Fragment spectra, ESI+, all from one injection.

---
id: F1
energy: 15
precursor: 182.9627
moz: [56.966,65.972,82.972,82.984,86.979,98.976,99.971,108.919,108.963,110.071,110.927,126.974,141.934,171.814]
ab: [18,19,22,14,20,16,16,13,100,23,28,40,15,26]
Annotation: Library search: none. Formula: undetermined. Precursor loses C2H2O3 to 108.963. Retention time: 0.6 min.

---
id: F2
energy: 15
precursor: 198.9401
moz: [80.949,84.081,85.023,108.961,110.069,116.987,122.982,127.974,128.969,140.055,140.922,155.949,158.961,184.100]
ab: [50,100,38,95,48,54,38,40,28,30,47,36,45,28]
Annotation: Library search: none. Formula: undetermined. Retention time: 0.6 min.

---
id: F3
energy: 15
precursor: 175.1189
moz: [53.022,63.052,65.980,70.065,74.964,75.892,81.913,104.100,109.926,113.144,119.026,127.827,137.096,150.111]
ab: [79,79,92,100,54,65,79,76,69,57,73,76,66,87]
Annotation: Ion formula probably C6H15N4O2+. The call may need more than this one scan. Some main peaks are unassigned, so the spectrum may be mixed. Retention time: 0.6 min.

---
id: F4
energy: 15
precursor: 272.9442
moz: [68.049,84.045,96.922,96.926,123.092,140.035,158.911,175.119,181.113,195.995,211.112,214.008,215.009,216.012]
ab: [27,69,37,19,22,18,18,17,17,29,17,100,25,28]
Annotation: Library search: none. Formula: undetermined. Retention time: 0.7 min.

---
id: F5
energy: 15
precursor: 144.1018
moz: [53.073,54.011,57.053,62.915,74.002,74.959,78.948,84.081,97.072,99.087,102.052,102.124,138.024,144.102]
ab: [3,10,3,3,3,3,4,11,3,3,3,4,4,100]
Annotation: Ion formula probably C7H14NO2+. Retention time: 0.8 min.

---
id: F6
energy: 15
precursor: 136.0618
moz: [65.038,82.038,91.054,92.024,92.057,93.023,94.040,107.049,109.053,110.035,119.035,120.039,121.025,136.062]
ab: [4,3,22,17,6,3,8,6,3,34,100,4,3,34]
label: [null,null,null,"C4H2N3+ loss of CH4N2",null,null,"C4H4N3+ loss of CH2N2",null,null,null,"C5H3N4+ loss of NH3",null,null,"C5H6N5+ (precursor)"]
Annotation: Ion formula probably C5H6N5+. The call may need more than this one scan. Retention time: 0.8 min.

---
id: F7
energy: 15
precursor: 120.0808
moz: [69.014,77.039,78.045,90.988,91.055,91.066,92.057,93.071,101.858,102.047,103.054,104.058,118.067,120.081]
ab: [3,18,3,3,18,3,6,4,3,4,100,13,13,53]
label: [null,"C6H5+ loss of C2H5N",null,null,"C7H7+ loss of CH3N",null,null,null,null,null,"C8H7+ loss of NH3",null,null,"C8H10N+ (precursor)"]
Annotation: Ion formula probably C8H10N+. May be an in-source fragment. Retention time: 0.9 min.

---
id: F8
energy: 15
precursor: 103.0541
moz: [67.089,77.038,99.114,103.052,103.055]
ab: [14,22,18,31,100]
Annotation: Ion formula probably C8H7+. May be an in-source fragment. Retention time: 0.9 min.

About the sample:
Acquired on: Waters SYNAPT G2-S
